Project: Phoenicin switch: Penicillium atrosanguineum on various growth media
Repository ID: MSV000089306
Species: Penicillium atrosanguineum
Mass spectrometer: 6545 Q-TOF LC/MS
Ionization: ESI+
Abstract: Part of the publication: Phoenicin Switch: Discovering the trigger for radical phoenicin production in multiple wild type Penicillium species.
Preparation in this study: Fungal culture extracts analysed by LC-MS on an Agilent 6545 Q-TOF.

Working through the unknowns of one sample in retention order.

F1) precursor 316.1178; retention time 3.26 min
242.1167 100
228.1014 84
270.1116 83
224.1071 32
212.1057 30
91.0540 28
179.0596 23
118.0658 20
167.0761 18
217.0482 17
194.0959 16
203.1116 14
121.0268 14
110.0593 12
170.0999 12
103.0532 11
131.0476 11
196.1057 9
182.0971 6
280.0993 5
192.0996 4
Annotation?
Likely formula C17H17NO5 ([M+H]+, ion C17H18NO5+).
Peak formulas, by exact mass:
- 91.0540 = C7H7+
- 103.0532 = C8H7+
- 110.0593 = C6H8NO+
- 118.0658 = C8H8N+
- 182.0971 = C13H12N+
- 194.0959 = C14H12N+
- 212.1057 = C14H14NO+
- 217.0482 = C12H9O4+ (loss of C5H9NO)
- 224.1071 = C15H14NO+ (loss of C2H4O4)
- 228.1014 = C14H14NO2+ (loss of C3H4O3)
- 242.1167 = C15H16NO2+ (loss of C2H2O3)
- 270.1116 = C16H16NO3+ (loss of CH2O2)

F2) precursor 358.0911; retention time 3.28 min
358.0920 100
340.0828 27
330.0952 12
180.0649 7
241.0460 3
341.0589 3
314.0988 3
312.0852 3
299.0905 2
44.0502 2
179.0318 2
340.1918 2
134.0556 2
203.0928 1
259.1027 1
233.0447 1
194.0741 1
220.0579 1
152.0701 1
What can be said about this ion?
Best ion formula, uncertain: C18H16NO7+.
Peak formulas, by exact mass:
- 44.0502 = C2H6N+
- 152.0701 = C8H10NO2+
- 180.0649 = C9H10NO3+
- 233.0447 = C12H9O5+
- 299.0905 = C17H15O5+ (loss of CHNO2)
- 312.0852 = C17H14NO5+ (loss of CH2O2)
- 330.0952 = C17H16NO6+ (loss of CO)
- 340.0828 = C18H14NO6+ (loss of H2O)
- 358.0920 = precursor

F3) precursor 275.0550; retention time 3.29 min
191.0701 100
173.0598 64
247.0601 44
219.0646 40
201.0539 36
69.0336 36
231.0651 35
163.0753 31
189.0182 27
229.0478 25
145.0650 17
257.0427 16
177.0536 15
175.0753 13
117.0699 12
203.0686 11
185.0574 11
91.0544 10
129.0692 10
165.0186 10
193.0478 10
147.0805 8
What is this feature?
Reads as metal adduct ion.

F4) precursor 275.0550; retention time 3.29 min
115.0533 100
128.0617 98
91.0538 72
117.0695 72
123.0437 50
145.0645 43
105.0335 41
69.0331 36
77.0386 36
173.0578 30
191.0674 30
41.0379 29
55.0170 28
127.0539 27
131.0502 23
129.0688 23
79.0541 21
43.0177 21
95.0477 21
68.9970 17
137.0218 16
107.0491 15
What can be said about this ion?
Best ion formula, uncertain: C14H11O6+.
Peak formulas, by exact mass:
- 41.0379 = C3H5+
- 43.0177 = C2H3O+
- 55.0170 = C3H3O+
- 68.9970 = C3HO2+
- 69.0331 = C4H5O+
- 77.0386 = C6H5+
- 79.0541 = C6H7+
- 91.0538 = C7H7+
- 105.0335 = C7H5O+
- 107.0491 = C7H7O+
- 115.0533 = C9H7+
- 123.0437 = C7H7O2+
- 127.0539 = C10H7+
- 128.0617 = C10H8+•
- 129.0688 = C10H9+
- 131.0502 = C9H7O+
- 145.0645 = C10H9O+

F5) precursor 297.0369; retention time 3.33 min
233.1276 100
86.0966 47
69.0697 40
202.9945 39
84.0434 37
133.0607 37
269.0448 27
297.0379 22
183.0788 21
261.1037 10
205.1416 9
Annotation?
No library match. No formula scored well. Fragments with one fitting formula: 86.0966 C5H12N+, 69.0697 C5H9+. Possible markers: 86.0966 (leucine or isoleucine immonium).

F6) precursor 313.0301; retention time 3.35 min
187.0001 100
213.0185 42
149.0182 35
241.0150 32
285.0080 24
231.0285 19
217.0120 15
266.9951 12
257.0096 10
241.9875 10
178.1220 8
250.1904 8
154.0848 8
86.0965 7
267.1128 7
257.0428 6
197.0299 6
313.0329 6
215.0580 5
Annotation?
Likely formula C14H10O7 ([M+Na]+, ion C14H10NaO7+). A better scan would help confirm this.
Peak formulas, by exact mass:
- 231.0285 = C12H7O5+ (loss of C2H3NaO2)
- 313.0329 = precursor

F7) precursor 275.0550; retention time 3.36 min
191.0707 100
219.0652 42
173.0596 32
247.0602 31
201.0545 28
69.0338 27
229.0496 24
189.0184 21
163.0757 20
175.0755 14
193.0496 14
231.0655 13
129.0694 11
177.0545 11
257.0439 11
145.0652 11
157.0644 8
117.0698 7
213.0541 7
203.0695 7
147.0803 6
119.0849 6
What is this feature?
Reads as metal adduct ion.

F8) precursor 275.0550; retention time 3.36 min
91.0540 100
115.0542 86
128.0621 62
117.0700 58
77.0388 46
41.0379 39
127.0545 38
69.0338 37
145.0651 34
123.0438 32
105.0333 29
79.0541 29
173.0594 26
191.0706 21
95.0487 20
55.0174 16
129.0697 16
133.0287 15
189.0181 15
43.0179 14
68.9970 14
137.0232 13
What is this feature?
Best ion formula, uncertain: C14H11O6+.
Peak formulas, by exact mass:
- 41.0379 = C3H5+
- 43.0179 = C2H3O+
- 55.0174 = C3H3O+
- 68.9970 = C3HO2+
- 69.0338 = C4H5O+
- 77.0388 = C6H5+
- 79.0541 = C6H7+
- 91.0540 = C7H7+
- 95.0487 = C6H7O+
- 105.0333 = C7H5O+
- 115.0542 = C9H7+
- 123.0438 = C7H7O2+
- 127.0545 = C10H7+
- 128.0621 = C10H8+•
- 129.0697 = C10H9+
- 133.0287 = C8H5O2+
- 137.0232 = C7H5O3+
- 145.0651 = C10H9O+
- 173.0594 = C11H9O2+
- 191.0706 = C11H11O3+ (loss of C3O3)

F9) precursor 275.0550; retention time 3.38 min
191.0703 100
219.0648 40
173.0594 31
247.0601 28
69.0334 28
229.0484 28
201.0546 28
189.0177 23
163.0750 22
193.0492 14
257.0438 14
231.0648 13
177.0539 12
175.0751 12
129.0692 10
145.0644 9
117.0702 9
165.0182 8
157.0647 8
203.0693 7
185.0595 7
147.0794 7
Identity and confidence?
Reads as metal adduct ion.

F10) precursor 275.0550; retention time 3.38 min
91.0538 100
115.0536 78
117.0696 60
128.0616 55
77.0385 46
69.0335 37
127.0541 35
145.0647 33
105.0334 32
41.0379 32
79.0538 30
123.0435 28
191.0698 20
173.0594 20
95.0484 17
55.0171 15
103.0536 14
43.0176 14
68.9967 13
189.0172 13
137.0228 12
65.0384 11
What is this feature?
Best ion formula, uncertain: C14H11O6+.
Peak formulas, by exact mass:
- 41.0379 = C3H5+
- 43.0176 = C2H3O+
- 55.0171 = C3H3O+
- 65.0384 = C5H5+
- 68.9967 = C3HO2+
- 69.0335 = C4H5O+
- 77.0385 = C6H5+
- 79.0538 = C6H7+
- 91.0538 = C7H7+
- 95.0484 = C6H7O+
- 103.0536 = C8H7+
- 105.0334 = C7H5O+
- 115.0536 = C9H7+
- 123.0435 = C7H7O2+
- 127.0541 = C10H7+
- 128.0616 = C10H8+•
- 137.0228 = C7H5O3+
- 145.0647 = C10H9O+
- 173.0594 = C11H9O2+
- 191.0698 = C11H11O3+ (loss of C3O3)

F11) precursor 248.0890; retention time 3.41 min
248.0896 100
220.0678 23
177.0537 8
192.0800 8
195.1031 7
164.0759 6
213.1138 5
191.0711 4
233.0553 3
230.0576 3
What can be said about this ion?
Best ion formula, uncertain: C11H15NNaO4+.

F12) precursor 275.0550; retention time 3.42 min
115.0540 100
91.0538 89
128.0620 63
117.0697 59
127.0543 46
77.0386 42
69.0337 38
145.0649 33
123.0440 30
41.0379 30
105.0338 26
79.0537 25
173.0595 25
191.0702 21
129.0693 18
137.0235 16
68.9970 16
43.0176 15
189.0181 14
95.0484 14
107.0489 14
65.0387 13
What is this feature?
Best ion formula, uncertain: C14H11O6+.
Peak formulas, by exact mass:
- 41.0379 = C3H5+
- 43.0176 = C2H3O+
- 65.0387 = C5H5+
- 68.9970 = C3HO2+
- 69.0337 = C4H5O+
- 77.0386 = C6H5+
- 79.0537 = C6H7+
- 91.0538 = C7H7+
- 95.0484 = C6H7O+
- 105.0338 = C7H5O+
- 107.0489 = C7H7O+
- 115.0540 = C9H7+
- 123.0440 = C7H7O2+
- 127.0543 = C10H7+
- 128.0620 = C10H8+•
- 129.0693 = C10H9+
- 137.0235 = C7H5O3+
- 145.0649 = C10H9O+
- 173.0595 = C11H9O2+
- 191.0702 = C11H11O3+ (loss of C3O3)

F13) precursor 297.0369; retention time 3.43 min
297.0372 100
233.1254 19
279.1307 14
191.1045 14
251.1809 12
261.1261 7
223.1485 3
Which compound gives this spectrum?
Best ion formula, uncertain: C14H10NaO6+. This ion alone may not settle the call.

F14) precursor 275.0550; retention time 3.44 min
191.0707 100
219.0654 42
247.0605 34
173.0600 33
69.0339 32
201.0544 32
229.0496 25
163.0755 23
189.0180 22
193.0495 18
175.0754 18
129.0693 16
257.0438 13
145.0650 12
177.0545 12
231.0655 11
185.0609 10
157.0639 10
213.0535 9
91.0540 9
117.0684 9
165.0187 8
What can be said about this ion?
Reads as metal adduct ion.

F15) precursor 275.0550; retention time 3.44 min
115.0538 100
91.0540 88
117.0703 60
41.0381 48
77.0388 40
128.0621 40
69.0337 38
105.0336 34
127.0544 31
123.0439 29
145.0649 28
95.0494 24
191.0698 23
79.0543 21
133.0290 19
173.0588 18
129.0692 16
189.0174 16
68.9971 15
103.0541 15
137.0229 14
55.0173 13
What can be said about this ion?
Best ion formula, uncertain: C14H11O6+.
Peak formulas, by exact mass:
- 41.0381 = C3H5+
- 55.0173 = C3H3O+
- 68.9971 = C3HO2+
- 69.0337 = C4H5O+
- 77.0388 = C6H5+
- 79.0543 = C6H7+
- 91.0540 = C7H7+
- 95.0494 = C6H7O+
- 103.0541 = C8H7+
- 105.0336 = C7H5O+
- 115.0538 = C9H7+
- 123.0439 = C7H7O2+
- 127.0544 = C10H7+
- 128.0621 = C10H8+•
- 129.0692 = C10H9+
- 133.0290 = C8H5O2+
- 137.0229 = C7H5O3+
- 145.0649 = C10H9O+
- 173.0588 = C11H9O2+
- 191.0698 = C11H11O3+ (loss of C3O3)

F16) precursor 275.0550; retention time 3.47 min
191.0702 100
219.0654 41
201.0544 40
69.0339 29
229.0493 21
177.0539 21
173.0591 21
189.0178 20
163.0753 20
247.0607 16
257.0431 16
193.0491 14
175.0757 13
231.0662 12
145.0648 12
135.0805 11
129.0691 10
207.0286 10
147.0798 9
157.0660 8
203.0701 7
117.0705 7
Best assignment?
Reads as metal adduct ion.

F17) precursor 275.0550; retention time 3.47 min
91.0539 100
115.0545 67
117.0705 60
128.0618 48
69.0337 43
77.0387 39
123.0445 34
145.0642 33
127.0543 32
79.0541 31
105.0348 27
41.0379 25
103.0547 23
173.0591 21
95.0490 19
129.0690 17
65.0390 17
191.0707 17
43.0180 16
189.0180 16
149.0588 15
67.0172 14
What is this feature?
Best ion formula, uncertain: C14H11O6+.
Peak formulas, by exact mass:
- 41.0379 = C3H5+
- 43.0180 = C2H3O+
- 65.0390 = C5H5+
- 67.0172 = C4H3O+
- 69.0337 = C4H5O+
- 77.0387 = C6H5+
- 79.0541 = C6H7+
- 91.0539 = C7H7+
- 95.0490 = C6H7O+
- 103.0547 = C8H7+
- 115.0545 = C9H7+
- 123.0445 = C7H7O2+
- 127.0543 = C10H7+
- 128.0618 = C10H8+•
- 129.0690 = C10H9+
- 145.0642 = C10H9O+
- 173.0591 = C11H9O2+
- 191.0707 = C11H11O3+ (loss of C3O3)

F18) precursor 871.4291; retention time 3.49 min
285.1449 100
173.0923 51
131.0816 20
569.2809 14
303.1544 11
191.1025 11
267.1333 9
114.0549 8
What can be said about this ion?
Likely formula C39H62N6O16 ([M+H]+, ion C39H63N6O16+).
Peak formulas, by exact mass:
- 114.0549 = C5H8NO2+
- 131.0816 = C5H11N2O2+
- 173.0923 = C7H13N2O3+
- 191.1025 = C7H15N2O4+
Ranked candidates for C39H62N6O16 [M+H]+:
- CC(=O)NC(CCCN(O)C(=O)C=C(C)CCOC(=O)C(CCCN(O)C(=O)C=C(C)CCOC(=O)C(CCCN(O)C(=O)C=C(C)CCO)NC(C)=O)NC(C)=O)C(=O)O (in silico): 0.18
- none of these: 0.82

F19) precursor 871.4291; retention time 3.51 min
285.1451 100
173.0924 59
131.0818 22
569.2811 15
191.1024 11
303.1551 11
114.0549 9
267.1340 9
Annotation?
Likely formula C39H62N6O16 ([M+H]+, ion C39H63N6O16+).
Peak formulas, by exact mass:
- 114.0549 = C5H8NO2+
- 131.0818 = C5H11N2O2+
- 173.0924 = C7H13N2O3+
- 191.1024 = C7H15N2O4+
Ranked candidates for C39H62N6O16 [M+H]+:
- CC(=O)NC(CCCN(O)C(=O)C=C(C)CCOC(=O)C(CCCN(O)C(=O)C=C(C)CCOC(=O)C(CCCN(O)C(=O)C=C(C)CCO)NC(C)=O)NC(C)=O)C(=O)O (in silico): 0.18
- none of these: 0.82

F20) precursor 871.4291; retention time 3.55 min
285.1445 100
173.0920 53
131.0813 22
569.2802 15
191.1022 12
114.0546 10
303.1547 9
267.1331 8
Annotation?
Likely formula C39H62N6O16 ([M+H]+, ion C39H63N6O16+).
Peak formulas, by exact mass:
- 114.0546 = C5H8NO2+
- 131.0813 = C5H11N2O2+
- 173.0920 = C7H13N2O3+
- 191.1022 = C7H15N2O4+
- 267.1331 = C13H19N2O4+
Ranked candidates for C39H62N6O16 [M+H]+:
- CC(=O)NC(CCCN(O)C(=O)C=C(C)CCOC(=O)C(CCCN(O)C(=O)C=C(C)CCOC(=O)C(CCCN(O)C(=O)C=C(C)CCO)NC(C)=O)NC(C)=O)C(=O)O (in silico): 0.18
- none of these: 0.82

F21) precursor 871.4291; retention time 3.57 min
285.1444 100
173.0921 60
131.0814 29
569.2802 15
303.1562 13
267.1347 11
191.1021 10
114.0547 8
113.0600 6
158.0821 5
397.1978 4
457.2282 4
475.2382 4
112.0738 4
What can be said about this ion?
Likely formula C39H62N6O16 ([M+H]+, ion C39H63N6O16+).
Peak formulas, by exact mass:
- 113.0600 = C6H9O2+
- 114.0547 = C5H8NO2+
- 131.0814 = C5H11N2O2+
- 158.0821 = C7H12NO3+
- 173.0921 = C7H13N2O3+
- 191.1021 = C7H15N2O4+
Ranked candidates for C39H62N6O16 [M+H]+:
- CC(=O)NC(CCCN(O)C(=O)C=C(C)CCOC(=O)C(CCCN(O)C(=O)C=C(C)CCOC(=O)C(CCCN(O)C(=O)C=C(C)CCO)NC(C)=O)NC(C)=O)C(=O)O (in silico): 0.18
- none of these: 0.82

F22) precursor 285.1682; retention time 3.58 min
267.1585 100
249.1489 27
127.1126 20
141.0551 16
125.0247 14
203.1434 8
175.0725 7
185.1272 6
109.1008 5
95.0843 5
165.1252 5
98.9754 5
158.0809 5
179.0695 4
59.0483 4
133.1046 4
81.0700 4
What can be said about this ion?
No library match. Ranked ion formulas (unconfirmed): C15H25O5+ (score 0.94, explains 55%). If right, neutral C15H24O5, [M+H]+. Assuming C15H25O5+: fragment formulas: 267.1585 C15H23O4+, 249.1489 C15H21O3+, 203.1434 C14H19O+, 141.0551 C7H9O3+, 127.1126 C8H15O+, 109.1008 C8H13+, 81.0700 C6H9+, 59.0483 C3H7O+. Mass differences fit H2O to 267.1585, 2 H2O to 249.1489.
